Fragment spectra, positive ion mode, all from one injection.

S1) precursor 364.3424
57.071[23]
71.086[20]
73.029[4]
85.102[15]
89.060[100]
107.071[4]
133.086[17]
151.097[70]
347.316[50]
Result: [M+NH4]+ of C20H42O4; a weak lead is 2-[2-(2-tetradecoxyethoxy)ethoxy]ethanol, CCCCCCCCCCCCCCOCCOCCOCCO or something close to it. Retention time: 6.3 min.
Chance of each structure for C20H42O4 [M+NH4]+: 2-[2-(2-tetradecoxyethoxy)ethoxy]ethanol, CCCCCCCCCCCCCCOCCOCCOCCO (0.59); not listed (0.41)
Peak assignments: 57.071 = C4H9+; 71.086 = C5H11+; 73.029 = C3H5O2+; 85.102 = C6H13+; 107.071 = C4H11O3+; 151.097 = C6H15O4+; 347.316 = C20H43O4+ (NH3 lost)

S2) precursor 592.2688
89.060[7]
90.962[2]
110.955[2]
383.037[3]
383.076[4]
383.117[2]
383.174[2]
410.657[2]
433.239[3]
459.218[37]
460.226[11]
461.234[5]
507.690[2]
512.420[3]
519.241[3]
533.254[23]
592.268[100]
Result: Losses from the precursor: C5H8O4 to 460.226. Retention time: 6.3 min.

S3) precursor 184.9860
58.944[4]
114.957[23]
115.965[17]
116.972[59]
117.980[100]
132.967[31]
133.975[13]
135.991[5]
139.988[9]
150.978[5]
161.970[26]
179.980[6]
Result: Reads as inorganic or metal-containing ion. Retention time: 6.4 min.

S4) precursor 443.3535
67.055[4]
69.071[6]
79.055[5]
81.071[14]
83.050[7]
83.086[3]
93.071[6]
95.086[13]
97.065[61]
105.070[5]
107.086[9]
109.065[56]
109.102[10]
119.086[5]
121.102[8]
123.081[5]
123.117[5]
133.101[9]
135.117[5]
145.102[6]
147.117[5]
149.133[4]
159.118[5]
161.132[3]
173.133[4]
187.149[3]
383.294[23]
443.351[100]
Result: Not annotated. Retention time: 6.5 min.

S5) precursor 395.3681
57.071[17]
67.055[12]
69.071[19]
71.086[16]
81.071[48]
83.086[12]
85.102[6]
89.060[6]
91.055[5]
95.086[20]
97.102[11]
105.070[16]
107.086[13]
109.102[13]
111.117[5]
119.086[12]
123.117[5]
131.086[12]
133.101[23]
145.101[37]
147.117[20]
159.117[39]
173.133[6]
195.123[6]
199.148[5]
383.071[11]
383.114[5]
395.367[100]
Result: Likely formula C29H50O2 ([M+H-2H2O]+, ion C29H47+). Class: Steroids and steroid derivatives. Retention time: 6.6 min.
Peak assignments: 57.071 = C4H9+; 67.055 = C5H7+; 69.071 = C5H9+; 71.086 = C5H11+; 81.071 = C6H9+; 83.086 = C6H11+; 85.102 = C6H13+; 91.055 = C7H7+; 95.086 = C7H11+; 97.102 = C7H13+; 105.070 = C8H9+; 107.086 = C8H11+; 109.102 = C8H13+; 111.117 = C8H15+; 119.086 = C9H11+; 123.117 = C9H15+; 131.086 = C10H11+; 133.101 = C10H13+; 145.101 = C11H13+; 147.117 = C11H15+; 159.117 = C12H15+; 173.133 = C13H17+; 199.148 = C15H19+ (C14H28 lost); 395.367 = precursor

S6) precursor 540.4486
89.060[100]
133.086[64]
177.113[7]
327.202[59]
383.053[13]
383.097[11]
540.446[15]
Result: [M+NH4]+ of C28H58O8; a weak lead is CCCCCCCCCCCCCCOCCOCCOCCOCCOCCOCCOCCO or something close to it. Retention time: 6.6 min.
Chance of each structure for C28H58O8 [M+NH4]+: CCCCCCCCCCCCCCOCCOCCOCCOCCOCCOCCOCCO (0.60); not listed (0.40)
Peak assignments: 327.202 = C14H31O8+; 540.446 = precursor

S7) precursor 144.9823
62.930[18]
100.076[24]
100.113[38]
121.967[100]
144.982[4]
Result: Reads as inorganic or metal-containing ion. This scan alone may not settle the call. Retention time: 6.7 min.

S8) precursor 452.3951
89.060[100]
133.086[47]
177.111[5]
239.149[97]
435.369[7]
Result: Likely CCCCCCCCCCCCCCOCCOCCOCCOCCOCCO or a close isomer (C24H50O6, [M+NH4]+). Retention time: 7.1 min.
Chance of each structure for C24H50O6 [M+NH4]+: CCCCCCCCCCCCCCOCCOCCOCCOCCOCCO (0.75); not listed (0.25)
Peak assignments: 239.149 = C10H23O6+; 435.369 = C24H51O6+ (NH3 lost)

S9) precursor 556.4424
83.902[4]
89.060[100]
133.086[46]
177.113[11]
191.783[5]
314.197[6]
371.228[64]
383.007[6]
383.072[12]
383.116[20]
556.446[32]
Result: Best ion formula, uncertain: C28H62NO9+. This spectrum alone may not be enough to confirm it. Retention time: 7.2 min.
Chance of each structure for C28H58O9 [M+NH4]+: Octaethylene glycol monododecyl ether, CCCCCCCCCCCCOCCOCCOCCOCCOCCOCCOCCOCCO (0.52); not listed (0.48)
Peak assignments: 89.060 = C4H9O2+; 133.086 = C6H13O3+; 177.113 = C8H17O4+; 371.228 = C16H35O9+ (C12H27N lost); 556.446 = precursor

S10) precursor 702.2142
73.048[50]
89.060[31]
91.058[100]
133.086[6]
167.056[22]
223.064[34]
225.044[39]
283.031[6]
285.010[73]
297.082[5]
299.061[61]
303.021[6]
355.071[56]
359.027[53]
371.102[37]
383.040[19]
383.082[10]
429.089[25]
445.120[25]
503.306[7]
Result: Reads as siloxane background ion. Retention time: 7.2 min.

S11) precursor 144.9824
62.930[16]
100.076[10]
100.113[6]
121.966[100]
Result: Reads as inorganic or metal-containing ion. This scan alone may not settle the call. Retention time: 7.3 min.

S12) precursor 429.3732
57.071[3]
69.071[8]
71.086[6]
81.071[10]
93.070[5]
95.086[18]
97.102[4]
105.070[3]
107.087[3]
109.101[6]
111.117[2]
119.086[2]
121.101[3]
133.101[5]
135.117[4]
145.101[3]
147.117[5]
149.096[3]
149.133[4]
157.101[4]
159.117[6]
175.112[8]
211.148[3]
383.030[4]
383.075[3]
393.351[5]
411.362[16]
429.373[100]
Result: [M+H]+ of C29H48O2; a weak lead is CCC(CCC(C)C1CCC2C3C(=O)C=C4CC(O)CCC4(C)C3CCC12C)C(C)C or something close to it. Class: Steroids and steroid derivatives. Retention time: 7.3 min.
Chance of each structure for C29H48O2 [M+H]+: CCC(CCC(C)C1CCC2C3C(=O)C=C4CC(O)CCC4(C)C3CCC12C)C(C)C (0.46); Stigmastane-3,6-dione, CCC(CCC(C)C1CCC2C3CC(=O)C4CC(=O)CCC4(C)C3CCC12C)C(C)C (0.08); CCC(CCC(C)C1CCC2C3C(C=O)=C4CC(O)CCC4(C)C3CCC12C)C(C)C (0.04); CCC(CCC(C)C1CCC2C3C(=O)C(=O)C4CCCCC4(C)C3CCC12C)C(C)C (0.03); not listed (0.39)
Peak assignments: 57.071 = C4H9+; 69.071 = C5H9+; 71.086 = C5H11+; 81.071 = C6H9+; 93.070 = C7H9+; 95.086 = C7H11+; 97.102 = C7H13+; 105.070 = C8H9+; 107.087 = C8H11+; 109.101 = C8H13+; 111.117 = C8H15+; 119.086 = C9H11+; 121.101 = C9H13+; 133.101 = C10H13+; 135.117 = C10H15+; 147.117 = C11H15+; 149.096 = C10H13O+; 149.133 = C11H17+; 157.101 = C12H13+; 159.117 = C12H15+; 175.112 = C12H15O+; 211.148 = C16H19+; 411.362 = C29H47O+ (H2O lost); 429.373 = precursor

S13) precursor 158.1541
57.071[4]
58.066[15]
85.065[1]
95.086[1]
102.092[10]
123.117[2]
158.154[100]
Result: [M+H]+ of C9H19NO, probably 2,2,6,6-Tetramethyl-4-piperidinol, CC1(C)CC(O)CC(C)(C)N1. Retention time: 7.3 min.
Chance of each structure for C9H19NO [M+H]+: 2,2,6,6-Tetramethyl-4-piperidinol, CC1(C)CC(O)CC(C)(C)N1 (0.76); not listed (0.24)
Peak assignments: 57.071 = C4H9+ (C5H11NO lost); 58.066 = C3H8N+ (C6H12O lost); 85.065 = C5H9O+ (C4H11N lost); 95.086 = C7H11+ (C2H9NO lost); 102.092 = C5H12NO+ (C4H8 lost); 123.117 = C9H15+ (H2O + NH3 lost); 158.154 = precursor

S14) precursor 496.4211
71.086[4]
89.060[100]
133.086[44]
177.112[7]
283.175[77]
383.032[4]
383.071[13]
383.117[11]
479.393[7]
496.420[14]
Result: Likely formula C26H54O7 ([M+NH4]+, ion C26H58NO7+). Class: Organooxygen compounds. Retention time: 7.4 min.
Chance of each structure for C26H54O7 [M+NH4]+: 3,6,9,12,15,18-Hexaoxadotriacontan-1-ol, CCCCCCCCCCCCCCOCCOCCOCCOCCOCCOCCO (0.30); CCCCCCCCCCCCC(C)OCCOCCOCCOCCOCCOCCO (in silico) (0.07); not listed (0.63)
Peak assignments: 71.086 = C5H11+; 283.175 = C12H27O7+; 496.420 = precursor

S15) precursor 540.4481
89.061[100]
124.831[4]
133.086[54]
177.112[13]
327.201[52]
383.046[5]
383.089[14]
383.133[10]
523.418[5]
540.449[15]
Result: [M+NH4]+ of C28H58O8; a weak lead is CCCCCCCCCCCCCCOCCOCCOCCOCCOCCOCCOCCO or something close to it. Retention time: 7.4 min.
Chance of each structure for C28H58O8 [M+NH4]+: CCCCCCCCCCCCCCOCCOCCOCCOCCOCCOCCOCCO (0.60); not listed (0.40)

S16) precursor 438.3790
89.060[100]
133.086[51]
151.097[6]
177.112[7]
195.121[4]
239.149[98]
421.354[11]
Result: Likely formula C23H48O6 ([M+NH4]+, ion C23H52NO6+). Class: Organooxygen compounds. Retention time: 7.5 min.
Chance of each structure for C23H48O6 [M+NH4]+: 2-[2-[2-[2-(2-tridecoxyethoxy)ethoxy]ethoxy]ethoxy]ethanol, CCCCCCCCCCCCCOCCOCCOCCOCCOCCO (0.20); CCCCCCCCCCCC(C)OCCOCCOCCOCCOCCO (in silico) (0.11); not listed (0.69)
Peak assignments: 151.097 = C6H15O4+; 239.149 = C10H23O6+ (C13H29N lost); 421.354 = C23H49O6+ (NH3 lost)

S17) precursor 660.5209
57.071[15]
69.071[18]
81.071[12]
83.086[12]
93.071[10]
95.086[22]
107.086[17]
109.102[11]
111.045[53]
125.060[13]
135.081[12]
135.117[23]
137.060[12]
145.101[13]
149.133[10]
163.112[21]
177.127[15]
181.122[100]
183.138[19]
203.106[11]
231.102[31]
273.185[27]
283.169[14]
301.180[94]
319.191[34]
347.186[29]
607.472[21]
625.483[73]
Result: Best ion formula, uncertain: C40H70NO6+. Retention time: 7.6 min.
Chance of each structure for C40H66O6 [M+NH4]+: Cc1c(C)c2c(c(C)c1OCC(=O)CC(CCC(=O)C(C)C)C(=O)O)CCC(C)(CCCC(C)CCCC(C)CCCC(C)C)O2 (0.11); not listed (0.89)
Peak assignments: 57.071 = C4H9+; 69.071 = C5H9+; 81.071 = C6H9+; 83.086 = C6H11+; 93.071 = C7H9+; 95.086 = C7H11+; 107.086 = C8H11+; 109.102 = C8H13+; 111.045 = C6H7O2+; 125.060 = C7H9O2+; 135.081 = C9H11O+; 135.117 = C10H15+; 137.060 = C8H9O2+; 145.101 = C11H13+; 149.133 = C11H17+; 163.112 = C11H15O+; 177.127 = C12H17O+; 181.122 = C11H17O2+; 183.138 = C11H19O2+; 231.102 = C14H15O3+; 283.169 = C19H23O2+; 301.180 = C19H25O3+; 319.191 = C19H27O4+; 347.186 = C20H27O5+; 607.472 = C40H63O4+ (2 H2O + NH3 lost); 625.483 = C40H65O5+ (H2O + NH3 lost)

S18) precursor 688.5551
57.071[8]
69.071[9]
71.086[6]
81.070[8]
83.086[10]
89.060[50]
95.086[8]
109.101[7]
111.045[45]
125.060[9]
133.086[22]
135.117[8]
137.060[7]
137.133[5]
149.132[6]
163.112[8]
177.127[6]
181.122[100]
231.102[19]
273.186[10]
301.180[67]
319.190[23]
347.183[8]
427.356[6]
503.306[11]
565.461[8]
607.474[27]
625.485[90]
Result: No confident match or formula. Retention time: 7.7 min.

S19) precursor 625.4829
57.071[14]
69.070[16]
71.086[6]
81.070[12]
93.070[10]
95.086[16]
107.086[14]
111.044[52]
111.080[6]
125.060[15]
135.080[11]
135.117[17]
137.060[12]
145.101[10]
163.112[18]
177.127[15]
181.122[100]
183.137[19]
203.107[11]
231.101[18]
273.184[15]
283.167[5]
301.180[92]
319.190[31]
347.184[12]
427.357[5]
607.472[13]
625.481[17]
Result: Likely formula C40H64O5 ([M+H]+, ion C40H65O5+). This scan alone may not settle the call. Retention time: 7.7 min.
Peak assignments: 57.071 = C4H9+; 69.070 = C5H9+; 71.086 = C5H11+; 81.070 = C6H9+; 93.070 = C7H9+; 95.086 = C7H11+; 107.086 = C8H11+; 111.044 = C6H7O2+; 111.080 = C7H11O+; 125.060 = C7H9O2+; 135.080 = C9H11O+; 135.117 = C10H15+; 137.060 = C8H9O2+; 145.101 = C11H13+; 163.112 = C11H15O+; 177.127 = C12H17O+; 181.122 = C11H17O2+; 203.107 = C13H15O2+; 607.472 = C40H63O4+ (H2O lost); 625.481 = precursor

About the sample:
Source: Bagassa guianensis
Instrument: Q Exactive
Study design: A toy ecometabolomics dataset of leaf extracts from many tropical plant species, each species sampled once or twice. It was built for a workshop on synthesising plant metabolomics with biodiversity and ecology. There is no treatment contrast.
Extract: ethyl acetate (100%)
Method: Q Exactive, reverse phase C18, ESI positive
Material: leaves
Project: sdiv ecometabolomics toydataset
